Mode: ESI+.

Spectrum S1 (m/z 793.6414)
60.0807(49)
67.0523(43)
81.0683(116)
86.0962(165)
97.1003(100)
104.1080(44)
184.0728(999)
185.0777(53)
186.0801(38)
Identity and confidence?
C43H90N2O8P+; most likely C43H86NO8P as [M+NH4]+. No structure assigned. Class: Glycerophospholipids. Retention time: 14.8 min.
Peaks:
- 60.0807 C3H10N+
- 86.0962 C5H12N+
- 97.1003 C7H13+
- 184.0728 C5H15NO4P+

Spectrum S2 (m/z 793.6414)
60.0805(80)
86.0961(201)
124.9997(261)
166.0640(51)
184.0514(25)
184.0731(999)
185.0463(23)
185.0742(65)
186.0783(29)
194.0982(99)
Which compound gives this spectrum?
C43H90N2O8P+; most likely C43H86NO8P as [M+NH4]+. No structure assigned. Class: Glycerophospholipids. Retention time: 14.8 min.
Peaks:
- 60.0805 C3H10N+
- 86.0961 C5H12N+
- 124.9997 C2H6O4P+
- 166.0640 C12H8N+
- 184.0731 C5H15NO4P+

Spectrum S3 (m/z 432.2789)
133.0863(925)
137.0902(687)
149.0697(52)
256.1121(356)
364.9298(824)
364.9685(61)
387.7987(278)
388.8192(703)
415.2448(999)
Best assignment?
Tentative composition C18H42NO10+. This scan alone may not settle the call. Some main peaks are unassigned, so the spectrum may be mixed. Retention time: 14.8 min.

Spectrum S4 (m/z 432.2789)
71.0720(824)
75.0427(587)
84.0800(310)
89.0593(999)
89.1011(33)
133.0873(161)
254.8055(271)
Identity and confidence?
Tentative composition C18H42NO10+. This scan alone may not settle the call. Retention time: 14.8 min.
Peaks:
- 89.0593 C4H9O2+

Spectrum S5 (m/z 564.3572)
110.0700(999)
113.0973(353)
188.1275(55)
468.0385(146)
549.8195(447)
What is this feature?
Tentative composition C24H54NO13+. This scan alone may not settle the call. Some main peaks are unassigned, so the spectrum may be mixed. Retention time: 14.9 min.

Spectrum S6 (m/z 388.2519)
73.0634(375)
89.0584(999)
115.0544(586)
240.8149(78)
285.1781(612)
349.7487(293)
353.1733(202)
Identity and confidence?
Tentative composition C16H38NO9+. This scan alone may not settle the call. Retention time: 14.9 min.

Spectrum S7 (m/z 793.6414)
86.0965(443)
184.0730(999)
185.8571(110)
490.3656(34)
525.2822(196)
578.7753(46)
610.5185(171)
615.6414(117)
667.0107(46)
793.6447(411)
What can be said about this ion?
Tentative composition C43H90N2O8P+. Class: Glycerophospholipids. Retention time: 14.9 min.
Peaks:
- 86.0965 C5H12N+
- 184.0730 C5H15NO4P+
- 610.5185 C33H73NO6P+
- 793.6447 C43H90N2O8P+ precursor

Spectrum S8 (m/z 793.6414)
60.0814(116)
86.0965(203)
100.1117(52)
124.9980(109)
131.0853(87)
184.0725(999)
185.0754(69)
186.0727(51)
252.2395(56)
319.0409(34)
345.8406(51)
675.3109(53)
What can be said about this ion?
C43H90N2O8P+; most likely C43H86NO8P as [M+NH4]+. No structure assigned. Class: Glycerophospholipids. Retention time: 14.9 min.
Peaks:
- 60.0814 C3H10N+
- 86.0965 C5H12N+
- 100.1117 C6H14N+
- 124.9980 C4HN2O3+
- 131.0853 C10H11+
- 184.0725 C5H15NO4P+

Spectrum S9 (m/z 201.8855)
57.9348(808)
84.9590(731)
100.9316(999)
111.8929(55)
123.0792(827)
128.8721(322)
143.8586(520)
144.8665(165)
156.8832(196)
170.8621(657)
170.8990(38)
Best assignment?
Likely inorganic or metal-containing ion. Retention time: 14.9 min.

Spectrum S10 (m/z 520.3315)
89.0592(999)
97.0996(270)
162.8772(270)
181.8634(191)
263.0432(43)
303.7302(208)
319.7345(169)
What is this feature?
Likely undecaethylene glycol, OCCOCCOCCOCCOCCOCCOCCOCCOCCOCCOCCO (C22H46O12, [M+NH4]+). Some main peaks are unassigned, so the spectrum may be mixed. Retention time: 14.9 min.

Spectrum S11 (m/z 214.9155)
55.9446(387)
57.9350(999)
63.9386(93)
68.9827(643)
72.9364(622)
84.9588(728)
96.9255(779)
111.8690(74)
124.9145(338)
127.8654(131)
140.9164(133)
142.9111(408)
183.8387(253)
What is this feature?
Likely inorganic or metal-containing ion. Retention time: 14.9 min.

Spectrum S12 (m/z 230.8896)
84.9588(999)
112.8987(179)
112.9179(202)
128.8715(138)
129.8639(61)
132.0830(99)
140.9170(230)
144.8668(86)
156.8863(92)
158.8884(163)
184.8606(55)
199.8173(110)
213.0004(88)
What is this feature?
Likely inorganic or metal-containing ion. Retention time: 14.9 min.

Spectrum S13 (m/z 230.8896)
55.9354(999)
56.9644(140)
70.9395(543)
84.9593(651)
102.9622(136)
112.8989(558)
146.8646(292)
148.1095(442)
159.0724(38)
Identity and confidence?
Likely inorganic or metal-containing ion. Retention time: 14.9 min.

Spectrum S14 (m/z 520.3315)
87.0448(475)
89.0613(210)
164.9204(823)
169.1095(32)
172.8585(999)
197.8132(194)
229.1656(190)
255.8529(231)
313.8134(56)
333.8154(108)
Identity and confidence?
Tentative composition C22H50NO12+. Some main peaks are unassigned, so the spectrum may be mixed. Retention time: 15.0 min.

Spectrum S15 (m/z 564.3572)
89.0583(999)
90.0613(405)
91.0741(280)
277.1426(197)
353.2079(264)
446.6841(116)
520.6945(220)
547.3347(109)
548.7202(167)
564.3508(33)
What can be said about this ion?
The ion is C24H54NO13+. This scan alone may not settle the call. Retention time: 15.0 min.

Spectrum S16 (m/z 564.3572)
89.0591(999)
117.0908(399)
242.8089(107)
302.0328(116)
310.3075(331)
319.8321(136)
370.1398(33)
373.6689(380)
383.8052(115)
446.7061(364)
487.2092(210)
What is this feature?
Likely dodecaethylene glycol, OCCOCCOCCOCCOCCOCCOCCOCCOCCOCCOCCOCCO (C24H50O13, [M+NH4]+). Retention time: 15.0 min.

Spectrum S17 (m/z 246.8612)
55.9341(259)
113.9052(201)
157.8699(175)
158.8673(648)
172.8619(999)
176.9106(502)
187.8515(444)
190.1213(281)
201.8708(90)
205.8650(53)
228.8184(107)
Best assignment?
Likely inorganic or metal-containing ion. Retention time: 15.0 min.

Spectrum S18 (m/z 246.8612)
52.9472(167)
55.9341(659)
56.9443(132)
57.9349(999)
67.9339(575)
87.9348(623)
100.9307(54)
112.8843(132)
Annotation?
Likely inorganic or metal-containing ion. Retention time: 15.0 min.

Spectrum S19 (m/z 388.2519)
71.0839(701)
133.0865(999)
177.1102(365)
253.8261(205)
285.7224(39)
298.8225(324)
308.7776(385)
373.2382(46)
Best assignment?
Tentative composition C16H38NO9+. This scan alone may not settle the call. Some main peaks are unassigned, so the spectrum may be mixed. Retention time: 15.0 min.

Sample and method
Species: Tunicata
MS platform: 6545 Q-TOF LC/MS
Preparation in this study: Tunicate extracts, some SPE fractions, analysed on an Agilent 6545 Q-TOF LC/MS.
Material: tunicate
Method: Agilent 6545 Q-TOF LC/MS
Data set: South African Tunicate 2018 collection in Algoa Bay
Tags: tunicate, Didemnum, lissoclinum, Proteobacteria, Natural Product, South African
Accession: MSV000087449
